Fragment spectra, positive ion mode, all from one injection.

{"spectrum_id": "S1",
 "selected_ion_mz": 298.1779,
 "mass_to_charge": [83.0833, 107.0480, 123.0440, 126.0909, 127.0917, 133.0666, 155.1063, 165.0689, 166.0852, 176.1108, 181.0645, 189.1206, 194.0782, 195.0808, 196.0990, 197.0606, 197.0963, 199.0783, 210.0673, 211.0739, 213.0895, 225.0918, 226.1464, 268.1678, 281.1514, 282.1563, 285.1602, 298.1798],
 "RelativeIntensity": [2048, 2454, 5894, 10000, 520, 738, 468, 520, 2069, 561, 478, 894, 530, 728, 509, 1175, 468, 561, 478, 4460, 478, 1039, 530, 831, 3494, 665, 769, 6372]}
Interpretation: Neutral losses: NH3 to 281.1514. Low-mass fragments fit 123.0440 C7H7O2+. Candidate ion formulas, none certain: C11H28N3O4S+ 0.29. Retention 3.5 min.

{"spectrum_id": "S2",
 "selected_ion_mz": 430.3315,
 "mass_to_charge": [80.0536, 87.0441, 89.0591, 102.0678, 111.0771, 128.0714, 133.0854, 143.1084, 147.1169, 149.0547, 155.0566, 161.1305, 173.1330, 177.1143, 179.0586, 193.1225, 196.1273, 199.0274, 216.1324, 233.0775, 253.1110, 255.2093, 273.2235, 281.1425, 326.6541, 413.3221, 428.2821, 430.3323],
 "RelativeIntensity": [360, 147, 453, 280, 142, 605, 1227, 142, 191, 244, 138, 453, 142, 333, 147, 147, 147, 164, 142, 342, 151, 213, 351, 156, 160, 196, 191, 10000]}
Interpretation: Composition C27H44NO3+; not identified further. Retention 3.5 min.

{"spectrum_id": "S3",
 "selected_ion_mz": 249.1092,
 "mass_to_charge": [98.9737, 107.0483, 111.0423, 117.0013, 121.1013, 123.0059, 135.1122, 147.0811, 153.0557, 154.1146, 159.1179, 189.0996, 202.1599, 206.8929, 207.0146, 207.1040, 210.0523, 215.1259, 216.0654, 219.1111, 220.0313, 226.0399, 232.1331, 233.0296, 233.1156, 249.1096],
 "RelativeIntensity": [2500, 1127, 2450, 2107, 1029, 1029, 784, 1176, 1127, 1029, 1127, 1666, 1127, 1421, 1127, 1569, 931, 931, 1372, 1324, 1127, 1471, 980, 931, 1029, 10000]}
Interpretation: Ion formula probably C12H18NaO4+. A better scan would help confirm this. Retention 3.5 min.

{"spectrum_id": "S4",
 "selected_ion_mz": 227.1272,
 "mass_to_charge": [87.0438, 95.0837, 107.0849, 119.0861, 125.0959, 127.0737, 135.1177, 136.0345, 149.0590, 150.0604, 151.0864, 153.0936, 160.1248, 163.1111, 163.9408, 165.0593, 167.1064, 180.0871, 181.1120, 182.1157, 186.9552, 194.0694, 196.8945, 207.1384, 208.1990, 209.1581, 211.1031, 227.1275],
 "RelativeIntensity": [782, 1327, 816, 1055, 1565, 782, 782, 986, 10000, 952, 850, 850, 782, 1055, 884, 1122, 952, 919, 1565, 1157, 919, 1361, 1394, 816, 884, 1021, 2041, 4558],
 "annotation": ["C4H7O2+", "", "C8H11+", "C9H11+", "C8H13O+", "", "", "", "C9H9O2+ (loss of C3H10O2)", "", "", "", "", "C11H15O+ (loss of CH2O2 + H2O)", "", "", "C10H15O2+ (loss of C2H4O2)", "", "", "", "", "", "", "", "", "", "", "C12H19O4+ precursor"]}
Interpretation: Ion formula probably C12H19O4+. Retention 3.5 min.

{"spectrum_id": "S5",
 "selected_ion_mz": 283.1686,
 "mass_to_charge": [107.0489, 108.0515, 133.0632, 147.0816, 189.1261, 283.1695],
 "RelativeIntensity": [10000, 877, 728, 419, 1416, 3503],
 "annotation": ["C7H7O+", "", "", "", "C13H17O+ (loss of C6H6O)", "C19H23O2+ precursor"]}
Interpretation: Composition C19H23O2+; not identified further. A better scan would help confirm this. Retention 3.6 min.

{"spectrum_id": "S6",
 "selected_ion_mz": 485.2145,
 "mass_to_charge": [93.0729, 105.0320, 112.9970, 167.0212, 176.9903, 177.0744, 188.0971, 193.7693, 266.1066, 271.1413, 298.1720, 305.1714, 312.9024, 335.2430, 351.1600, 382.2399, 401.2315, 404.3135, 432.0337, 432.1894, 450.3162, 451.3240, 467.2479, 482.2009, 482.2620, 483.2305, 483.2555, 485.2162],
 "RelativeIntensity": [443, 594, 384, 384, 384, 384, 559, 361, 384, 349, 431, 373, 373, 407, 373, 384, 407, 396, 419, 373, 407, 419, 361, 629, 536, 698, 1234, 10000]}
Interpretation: Ion formula probably C25H34NaO8+. A better scan would help confirm this. Retention 3.6 min.

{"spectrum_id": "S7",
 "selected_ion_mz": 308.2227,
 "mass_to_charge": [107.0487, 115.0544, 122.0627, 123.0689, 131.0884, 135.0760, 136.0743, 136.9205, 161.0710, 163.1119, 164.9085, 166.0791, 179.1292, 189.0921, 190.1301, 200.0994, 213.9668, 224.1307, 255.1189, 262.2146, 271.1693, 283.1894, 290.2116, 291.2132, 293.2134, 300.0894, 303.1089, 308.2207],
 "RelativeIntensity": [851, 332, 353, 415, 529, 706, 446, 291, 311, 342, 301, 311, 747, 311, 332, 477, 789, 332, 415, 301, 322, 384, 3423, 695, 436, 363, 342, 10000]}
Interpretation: Likely formula C18H29NO3 ([M+H]+, ion C18H30NO3+). Retention 3.6 min.

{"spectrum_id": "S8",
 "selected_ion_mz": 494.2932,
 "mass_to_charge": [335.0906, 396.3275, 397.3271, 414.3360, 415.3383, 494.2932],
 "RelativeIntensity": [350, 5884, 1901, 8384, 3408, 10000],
 "annotation": ["", "C27H42NO+ (loss of H2O4S)", "", "C27H44NO2+ (loss of SO3)", "", "C27H44NO5S+ precursor"]}
Interpretation: Likely formula C27H43NO5S ([M+H]+, ion C27H44NO5S+). Retention 3.6 min.

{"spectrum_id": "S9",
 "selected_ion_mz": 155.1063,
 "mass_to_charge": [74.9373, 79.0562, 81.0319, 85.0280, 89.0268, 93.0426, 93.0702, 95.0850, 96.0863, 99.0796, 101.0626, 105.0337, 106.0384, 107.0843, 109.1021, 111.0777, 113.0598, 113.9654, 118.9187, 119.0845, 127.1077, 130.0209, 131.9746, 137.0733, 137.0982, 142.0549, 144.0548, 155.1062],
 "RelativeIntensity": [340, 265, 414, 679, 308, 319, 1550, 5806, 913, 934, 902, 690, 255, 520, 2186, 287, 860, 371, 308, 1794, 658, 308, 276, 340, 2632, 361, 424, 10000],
 "annotation": ["", "", "", "C4H5O2+ (loss of C5H10)", "", "", "C7H9+ (loss of C2H6O2)", "C7H11+ (loss of C2H4O2)", "", "C6H11O+ (loss of C3H4O)", "", "", "", "", "", "", "C6H9O2+ (loss of C3H6)", "", "", "C9H11+ (loss of 2 H2O)", "", "", "", "", "", "", "", "C9H15O2+ precursor"]}
Interpretation: Likely formula C9H14O2 ([M+H]+, ion C9H15O2+). Likely class: Lactones. A better scan would help confirm this. Retention 3.6 min.
Candidates for C9H14O2 [M+H]+, with the chance of each: 5-pent-1-enyloxolan-2-one, CCCC=CC1CCC(=O)O1, p=0.14; 5-(3-methylbut-1-enyl)oxolan-2-one, CC(C)C=CC1CCC(=O)O1, p=0.03; not listed, p=0.83

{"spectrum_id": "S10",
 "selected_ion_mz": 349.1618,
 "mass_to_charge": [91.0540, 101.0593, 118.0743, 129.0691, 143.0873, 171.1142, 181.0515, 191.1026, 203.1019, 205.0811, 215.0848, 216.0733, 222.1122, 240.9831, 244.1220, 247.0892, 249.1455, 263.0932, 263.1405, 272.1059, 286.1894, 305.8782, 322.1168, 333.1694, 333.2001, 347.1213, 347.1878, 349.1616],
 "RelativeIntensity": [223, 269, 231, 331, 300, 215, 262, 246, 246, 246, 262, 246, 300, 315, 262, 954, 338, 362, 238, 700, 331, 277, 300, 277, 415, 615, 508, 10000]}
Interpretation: Low-mass fragments fit 129.0691 C10H9+, 91.0540 C7H7+. Commonly read as 91.0540 (benzyl or tropylium), though other structures fit. Retention 3.6 min.

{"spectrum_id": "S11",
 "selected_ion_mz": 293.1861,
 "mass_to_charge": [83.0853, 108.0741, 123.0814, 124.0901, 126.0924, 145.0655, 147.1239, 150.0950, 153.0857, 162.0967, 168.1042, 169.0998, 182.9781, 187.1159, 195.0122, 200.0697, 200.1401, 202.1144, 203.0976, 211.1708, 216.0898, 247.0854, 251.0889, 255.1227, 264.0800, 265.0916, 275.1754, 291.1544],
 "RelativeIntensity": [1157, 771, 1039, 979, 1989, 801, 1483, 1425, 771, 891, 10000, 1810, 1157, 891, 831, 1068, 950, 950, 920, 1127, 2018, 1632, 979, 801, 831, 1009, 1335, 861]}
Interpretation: Neutral losses: H2O to 275.1754. Low-mass fragments fit 147.1239 C5H15N4O+, 83.0853 C6H11+. Retention 3.6 min.

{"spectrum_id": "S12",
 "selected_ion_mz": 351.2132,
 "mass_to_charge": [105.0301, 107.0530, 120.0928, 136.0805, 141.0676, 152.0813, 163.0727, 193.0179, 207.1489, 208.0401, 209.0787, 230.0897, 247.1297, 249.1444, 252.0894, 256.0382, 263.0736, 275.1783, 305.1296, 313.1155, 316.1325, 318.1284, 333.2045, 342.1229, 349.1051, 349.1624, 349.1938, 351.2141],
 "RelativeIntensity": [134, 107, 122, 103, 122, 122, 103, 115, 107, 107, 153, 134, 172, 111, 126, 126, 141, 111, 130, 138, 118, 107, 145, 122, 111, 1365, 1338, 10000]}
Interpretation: Ion formula probably C18H32NaO5+. A better scan would help confirm this. Retention 3.6 min.

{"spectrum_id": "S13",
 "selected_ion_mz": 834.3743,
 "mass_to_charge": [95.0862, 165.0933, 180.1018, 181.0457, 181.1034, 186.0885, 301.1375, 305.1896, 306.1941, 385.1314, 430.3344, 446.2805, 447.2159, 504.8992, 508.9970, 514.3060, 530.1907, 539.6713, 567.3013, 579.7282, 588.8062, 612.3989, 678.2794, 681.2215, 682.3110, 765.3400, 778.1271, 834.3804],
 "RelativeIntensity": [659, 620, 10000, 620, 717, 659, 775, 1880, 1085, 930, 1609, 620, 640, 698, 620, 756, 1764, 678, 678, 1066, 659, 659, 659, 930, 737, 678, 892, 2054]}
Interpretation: Low-mass fragments fit 95.0862 C7H11+. Retention 3.6 min.

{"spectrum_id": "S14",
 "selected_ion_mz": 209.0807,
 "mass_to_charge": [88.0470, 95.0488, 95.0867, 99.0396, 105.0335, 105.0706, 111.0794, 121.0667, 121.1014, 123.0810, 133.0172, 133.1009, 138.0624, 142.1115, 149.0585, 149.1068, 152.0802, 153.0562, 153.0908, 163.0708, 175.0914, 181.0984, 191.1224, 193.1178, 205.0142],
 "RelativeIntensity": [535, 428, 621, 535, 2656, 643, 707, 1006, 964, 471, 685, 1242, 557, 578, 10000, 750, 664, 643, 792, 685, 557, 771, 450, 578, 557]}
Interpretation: Ion formula probably C11H13O4+. Retention 3.7 min.

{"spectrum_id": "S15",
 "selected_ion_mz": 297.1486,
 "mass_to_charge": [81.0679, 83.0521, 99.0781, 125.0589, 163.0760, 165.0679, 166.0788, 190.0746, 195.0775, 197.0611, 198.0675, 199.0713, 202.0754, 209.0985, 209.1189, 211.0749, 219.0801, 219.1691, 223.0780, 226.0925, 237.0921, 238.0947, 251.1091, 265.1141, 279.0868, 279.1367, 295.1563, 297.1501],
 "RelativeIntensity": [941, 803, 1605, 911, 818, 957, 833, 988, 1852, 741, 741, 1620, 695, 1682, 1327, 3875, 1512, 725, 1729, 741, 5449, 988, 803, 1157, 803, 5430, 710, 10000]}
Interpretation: Composition C19H21O3+; not identified further. Retention 3.7 min.

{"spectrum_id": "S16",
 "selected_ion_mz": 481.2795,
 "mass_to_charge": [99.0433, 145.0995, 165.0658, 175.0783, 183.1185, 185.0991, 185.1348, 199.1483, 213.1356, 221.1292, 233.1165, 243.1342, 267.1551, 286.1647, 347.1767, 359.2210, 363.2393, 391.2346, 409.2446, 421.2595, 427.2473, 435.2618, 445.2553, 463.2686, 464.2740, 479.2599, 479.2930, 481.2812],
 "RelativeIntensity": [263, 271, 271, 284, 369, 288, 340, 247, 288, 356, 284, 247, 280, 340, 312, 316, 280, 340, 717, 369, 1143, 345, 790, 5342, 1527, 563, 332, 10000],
 "annotation": ["C5H7O2+", "", "", "", "", "", "", "C15H19+", "", "", "C14H17O3+", "", "", "", "", "C22H31O4+", "C18H35O7+", "", "", "C24H37O6+ (loss of C2H4O2)", "C26H35O5+ (loss of 3 H2O)", "", "C26H37O6+ (loss of 2 H2O)", "C26H39O7+ (loss of H2O)", "", "", "", "C26H41O8+ precursor"]}
Interpretation: Ion formula probably C26H41O8+. This ion alone may not settle the call. Retention 3.7 min.

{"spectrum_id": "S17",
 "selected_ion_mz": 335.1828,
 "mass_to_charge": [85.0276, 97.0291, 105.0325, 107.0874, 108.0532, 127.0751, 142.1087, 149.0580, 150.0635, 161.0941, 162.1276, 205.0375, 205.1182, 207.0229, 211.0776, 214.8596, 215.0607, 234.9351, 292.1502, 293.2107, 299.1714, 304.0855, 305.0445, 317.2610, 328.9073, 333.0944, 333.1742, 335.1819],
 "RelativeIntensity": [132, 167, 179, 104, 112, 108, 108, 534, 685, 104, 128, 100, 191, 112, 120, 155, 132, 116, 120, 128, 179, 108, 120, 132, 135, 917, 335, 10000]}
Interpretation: Ion formula probably C17H28NaO5+. This ion alone may not settle the call. Retention 3.7 min.

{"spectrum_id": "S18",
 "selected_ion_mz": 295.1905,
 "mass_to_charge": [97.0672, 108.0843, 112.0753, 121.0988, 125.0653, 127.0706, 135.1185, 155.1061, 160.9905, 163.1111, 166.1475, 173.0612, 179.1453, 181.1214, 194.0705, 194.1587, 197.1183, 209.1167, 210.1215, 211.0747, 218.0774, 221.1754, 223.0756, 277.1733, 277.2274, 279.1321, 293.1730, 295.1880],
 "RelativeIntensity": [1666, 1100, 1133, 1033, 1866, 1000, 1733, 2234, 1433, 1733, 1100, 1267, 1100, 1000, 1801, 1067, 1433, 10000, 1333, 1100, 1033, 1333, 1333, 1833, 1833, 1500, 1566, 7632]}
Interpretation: Composition C17H27O4+; not identified further. Retention 3.7 min.

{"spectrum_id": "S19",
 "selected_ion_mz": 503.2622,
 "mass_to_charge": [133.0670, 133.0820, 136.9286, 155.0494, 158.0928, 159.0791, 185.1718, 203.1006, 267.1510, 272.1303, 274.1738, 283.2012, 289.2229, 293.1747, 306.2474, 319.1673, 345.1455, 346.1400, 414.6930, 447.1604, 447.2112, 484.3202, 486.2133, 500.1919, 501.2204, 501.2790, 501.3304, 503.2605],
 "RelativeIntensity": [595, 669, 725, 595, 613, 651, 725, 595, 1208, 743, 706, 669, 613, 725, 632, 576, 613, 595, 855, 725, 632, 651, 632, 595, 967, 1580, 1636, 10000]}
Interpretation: Ion formula probably C26H40NaO8+. A better scan would help confirm this. Retention 3.7 min.

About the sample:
Organism or sample type: Homo sapiens
Instrument: maXis
Study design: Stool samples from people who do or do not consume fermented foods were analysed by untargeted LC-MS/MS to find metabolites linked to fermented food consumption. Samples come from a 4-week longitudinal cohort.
Material: feces
Project: Danone fermentation study
Tags: fecal, fermentation, fermented foods
